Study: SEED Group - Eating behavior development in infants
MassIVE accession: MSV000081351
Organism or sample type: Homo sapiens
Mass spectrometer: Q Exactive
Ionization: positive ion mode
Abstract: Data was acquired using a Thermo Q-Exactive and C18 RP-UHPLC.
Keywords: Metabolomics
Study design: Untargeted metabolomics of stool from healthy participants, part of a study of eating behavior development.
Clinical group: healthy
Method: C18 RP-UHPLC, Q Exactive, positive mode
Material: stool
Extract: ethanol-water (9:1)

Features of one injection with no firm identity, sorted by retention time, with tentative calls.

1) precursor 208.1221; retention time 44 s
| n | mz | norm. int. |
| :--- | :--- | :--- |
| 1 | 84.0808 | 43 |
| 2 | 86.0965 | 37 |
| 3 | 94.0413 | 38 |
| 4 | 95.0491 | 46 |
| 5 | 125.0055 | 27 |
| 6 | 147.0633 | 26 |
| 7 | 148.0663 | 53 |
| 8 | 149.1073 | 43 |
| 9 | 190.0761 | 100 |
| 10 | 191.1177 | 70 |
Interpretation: Fragments with one fitting formula: 149.1073 C9H13N2+, 86.0965 C5H12N+, 84.0808 C5H10N+. Often a marker: 86.0965 (leucine or isoleucine immonium), 84.0808 (lysine or pipecolate immonium); isomers are possible. Formula: undetermined. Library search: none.

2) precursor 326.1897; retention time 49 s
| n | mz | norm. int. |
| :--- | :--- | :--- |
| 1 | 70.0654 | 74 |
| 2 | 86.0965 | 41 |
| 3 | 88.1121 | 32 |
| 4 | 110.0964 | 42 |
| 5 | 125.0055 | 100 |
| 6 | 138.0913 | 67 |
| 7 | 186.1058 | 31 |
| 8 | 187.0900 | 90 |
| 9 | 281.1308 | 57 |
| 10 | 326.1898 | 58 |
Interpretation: Fragments with one fitting formula: 138.0913 C8H12NO+, 110.0964 C7H12N+, 88.1121 C5H14N+, 86.0965 C5H12N+, 70.0654 C4H8N+. Often a marker: 86.0965 (leucine or isoleucine immonium), 70.0654 (proline immonium); isomers are possible. Formula: undetermined. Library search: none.

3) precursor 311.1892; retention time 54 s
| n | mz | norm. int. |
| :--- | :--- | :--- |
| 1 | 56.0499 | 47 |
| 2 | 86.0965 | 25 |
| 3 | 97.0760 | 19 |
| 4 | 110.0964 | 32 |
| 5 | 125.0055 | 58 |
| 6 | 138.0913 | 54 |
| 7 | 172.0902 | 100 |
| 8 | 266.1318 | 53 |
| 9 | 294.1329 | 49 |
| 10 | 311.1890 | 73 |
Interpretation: Mass differences fit C2H7N to 266.1318. Fragments with one fitting formula: 138.0913 C8H12NO+, 110.0964 C7H12N+, 97.0760 C5H9N2+, 86.0965 C5H12N+, 56.0499 C3H6N+. Often a marker: 86.0965 (leucine or isoleucine immonium); isomers are possible. Formula candidates: C15H27N4OS+ 0.16. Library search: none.

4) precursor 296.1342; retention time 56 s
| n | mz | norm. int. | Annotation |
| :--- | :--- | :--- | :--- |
| 1 | 84.0445 | 3 |  |
| 2 | 86.0965 | 26 | C5H12N+ |
| 3 | 89.0597 | 5 | C4H9O2+ |
| 4 | 103.0389 | 6 | C4H7O3+ |
| 5 | 120.0808 | 13 | C8H10N+ |
| 6 | 136.0757 | 15 | C8H10NO+ |
| 7 | 160.0539 | 4 |  |
| 8 | 164.0931 | 100 | C7H10N5+ |
| 9 | 166.0862 | 7 | C9H12NO2+ |
| 10 | 296.1347 | 14 | C12H18N5O4+ (precursor) |
Interpretation: [M+H]+ of C12H17N5O4; a weak lead is n6-ethyladenosine, CCNc1ncnc2c1ncn2C1OC(CO)C(O)C1O or something close to it. (p = 0.60).
Candidates for C12H17N5O4 [M+H]+, with the chance of each: 0.21 N6,N6-Dimethyladenosine, CN(C)c1ncnc2c1ncn2C1OC(CO)C(O)C1O | 0.04 n6-ethyladenosine, CCNc1ncnc2c1ncn2C1OC(CO)C(O)C1O | 0.75 other

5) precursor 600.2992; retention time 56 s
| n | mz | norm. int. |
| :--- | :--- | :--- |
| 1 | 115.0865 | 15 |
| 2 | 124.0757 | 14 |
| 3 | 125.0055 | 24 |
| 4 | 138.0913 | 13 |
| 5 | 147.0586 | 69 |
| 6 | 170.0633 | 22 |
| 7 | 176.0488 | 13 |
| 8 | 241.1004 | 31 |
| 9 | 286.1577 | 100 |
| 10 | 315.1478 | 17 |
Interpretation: Fragments with one fitting formula: 138.0913 C8H12NO+, 124.0757 C7H10NO+, 115.0865 C5H11N2O+. Formula: undetermined. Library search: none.

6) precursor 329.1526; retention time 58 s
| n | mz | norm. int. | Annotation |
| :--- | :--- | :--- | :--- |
| 1 | 70.0654 | 38 | C4H8N+ |
| 2 | 72.0810 | 29 | C4H10N+ |
| 3 | 86.0965 | 32 | C5H12N+ |
| 4 | 116.0706 | 34 | C5H10NO2+ |
| 5 | 140.0705 | 28 | C7H10NO2+ |
| 6 | 158.0271 | 74 | C6H8NO2S+ |
| 7 | 158.0813 | 100 | C7H12NO3+ |
| 8 | 174.0584 | 30 | C7H12NO2S+ |
| 9 | 186.1238 | 44 |  |
| 10 | 310.1222 | 31 |  |
Interpretation: Ion C15H25N2O4S+, likely [M+H]+ of C15H24N2O4S; structure open. (p = 0.78)

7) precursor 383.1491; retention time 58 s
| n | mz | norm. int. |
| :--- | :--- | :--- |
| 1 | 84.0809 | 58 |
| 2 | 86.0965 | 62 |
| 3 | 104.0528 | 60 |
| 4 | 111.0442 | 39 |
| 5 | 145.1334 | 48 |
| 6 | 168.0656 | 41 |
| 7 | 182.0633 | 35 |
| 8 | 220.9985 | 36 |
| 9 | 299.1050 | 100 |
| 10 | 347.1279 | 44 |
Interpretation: Mass differences fit 2 H2O to 347.1279. Fragments with one fitting formula: 168.0656 C8H10NO3+, 145.1334 C7H17N2O+, 111.0442 C6H7O2+, 86.0965 C5H12N+, 84.0809 C5H10N+. Often a marker: 86.0965 (leucine or isoleucine immonium), 84.0809 (lysine or pipecolate immonium); isomers are possible. Formula candidates: C15H23N6O4S+ 0.26. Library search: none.

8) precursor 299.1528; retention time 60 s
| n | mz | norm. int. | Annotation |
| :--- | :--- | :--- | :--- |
| 1 | 85.0397 | 12 | C3H5N2O+ |
| 2 | 110.0712 | 30 | C5H8N3+ |
| 3 | 124.0757 | 27 | C7H10NO+ |
| 4 | 125.0055 | 40 | C6H5OS+ |
| 5 | 128.0817 | 31 | C5H10N3O+ |
| 6 | 136.0617 | 19 |  |
| 7 | 138.0913 | 15 | C8H12NO+ |
| 8 | 142.0433 | 29 | C5H8N3S+ |
| 9 | 160.0539 | 100 | C5H10N3OS+ |
| 10 | 224.0978 | 20 | C11H16N2OS+• |
Interpretation: Ion C13H23N4O2S+, likely [M+H]+ of C13H22N4O2S; structure open. Likely class: Organonitrogen compounds. (p = 0.90)

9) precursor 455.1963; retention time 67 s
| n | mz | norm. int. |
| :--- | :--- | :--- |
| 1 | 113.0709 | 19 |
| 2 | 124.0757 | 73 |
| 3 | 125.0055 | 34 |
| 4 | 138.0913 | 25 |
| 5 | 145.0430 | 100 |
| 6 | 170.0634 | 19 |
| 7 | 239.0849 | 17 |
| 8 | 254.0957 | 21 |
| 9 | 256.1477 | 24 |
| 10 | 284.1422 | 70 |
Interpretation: Fragments with one fitting formula: 138.0913 C8H12NO+, 124.0757 C7H10NO+, 113.0709 C5H9N2O+. Formula: undetermined. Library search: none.

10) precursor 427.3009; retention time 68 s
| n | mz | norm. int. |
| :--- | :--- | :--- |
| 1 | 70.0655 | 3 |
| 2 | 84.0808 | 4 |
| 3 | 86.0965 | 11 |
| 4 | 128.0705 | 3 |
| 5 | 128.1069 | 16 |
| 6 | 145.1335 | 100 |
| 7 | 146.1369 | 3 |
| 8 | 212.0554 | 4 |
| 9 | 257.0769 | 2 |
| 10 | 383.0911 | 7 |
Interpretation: Fragments with one fitting formula: 145.1335 C7H17N2O+, 128.1069 C7H14NO+, 86.0965 C5H12N+. Formula: undetermined. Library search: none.

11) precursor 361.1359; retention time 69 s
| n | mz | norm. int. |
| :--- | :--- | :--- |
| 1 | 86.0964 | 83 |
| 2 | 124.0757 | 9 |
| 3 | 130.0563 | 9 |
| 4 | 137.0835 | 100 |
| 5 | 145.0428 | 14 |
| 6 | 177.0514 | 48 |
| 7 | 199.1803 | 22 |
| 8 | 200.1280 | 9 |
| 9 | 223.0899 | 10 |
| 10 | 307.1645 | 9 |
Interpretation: Fragments with one fitting formula: 124.0757 C7H10NO+, 86.0964 C5H12N+. Often a marker: 86.0964 (leucine or isoleucine immonium); isomers are possible. Formula: undetermined. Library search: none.

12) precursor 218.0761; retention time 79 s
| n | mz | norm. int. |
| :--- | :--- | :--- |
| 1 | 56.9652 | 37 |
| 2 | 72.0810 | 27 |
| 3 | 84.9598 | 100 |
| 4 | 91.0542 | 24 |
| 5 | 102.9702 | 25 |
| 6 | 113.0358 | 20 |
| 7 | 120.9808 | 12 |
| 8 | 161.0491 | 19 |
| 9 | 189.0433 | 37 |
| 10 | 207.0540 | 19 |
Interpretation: Fragments with one fitting formula: 91.0542 C7H7+. Often a marker: 91.0542 (benzyl or tropylium); isomers are possible. Formula: undetermined. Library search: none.

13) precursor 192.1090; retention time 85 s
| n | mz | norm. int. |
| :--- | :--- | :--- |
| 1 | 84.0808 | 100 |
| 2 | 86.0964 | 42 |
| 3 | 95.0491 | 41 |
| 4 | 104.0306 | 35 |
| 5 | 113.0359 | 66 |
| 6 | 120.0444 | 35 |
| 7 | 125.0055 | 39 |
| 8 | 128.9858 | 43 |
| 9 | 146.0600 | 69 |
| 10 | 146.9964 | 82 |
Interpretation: Fragments with one fitting formula: 95.0491 C6H7O+, 86.0964 C5H12N+, 84.0808 C5H10N+. Often a marker: 86.0964 (leucine or isoleucine immonium), 84.0808 (lysine or pipecolate immonium); isomers are possible. Formula: undetermined. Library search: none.

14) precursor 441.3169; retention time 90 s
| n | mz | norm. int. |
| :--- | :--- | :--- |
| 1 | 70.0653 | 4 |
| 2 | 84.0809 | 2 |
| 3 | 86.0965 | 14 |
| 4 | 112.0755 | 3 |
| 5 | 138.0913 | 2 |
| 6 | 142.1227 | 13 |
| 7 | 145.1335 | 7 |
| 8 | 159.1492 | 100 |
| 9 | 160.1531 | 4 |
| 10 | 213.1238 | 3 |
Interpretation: Fragments with one fitting formula: 159.1492 C8H19N2O+, 145.1335 C7H17N2O+, 142.1227 C8H16NO+, 86.0965 C5H12N+. Formula candidates: C20H45N2O8+ 0.26. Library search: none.

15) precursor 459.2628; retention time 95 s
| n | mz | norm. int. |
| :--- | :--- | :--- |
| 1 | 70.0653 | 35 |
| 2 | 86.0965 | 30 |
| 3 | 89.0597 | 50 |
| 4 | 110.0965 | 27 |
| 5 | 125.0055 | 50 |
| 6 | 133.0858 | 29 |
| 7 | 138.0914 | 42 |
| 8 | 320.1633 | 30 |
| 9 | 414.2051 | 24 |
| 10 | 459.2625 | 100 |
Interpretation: Mass differences fit C2H7N to 414.2051. Fragments with one fitting formula: 138.0914 C8H12NO+, 110.0965 C7H12N+, 89.0597 C4H9O2+, 86.0965 C5H12N+, 70.0653 C4H8N+. Often a marker: 89.0597 (polyethylene glycol unit), 86.0965 (leucine or isoleucine immonium), 70.0653 (proline immonium); isomers are possible. Formula candidates: C21H39N4O5S+ 0.30. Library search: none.
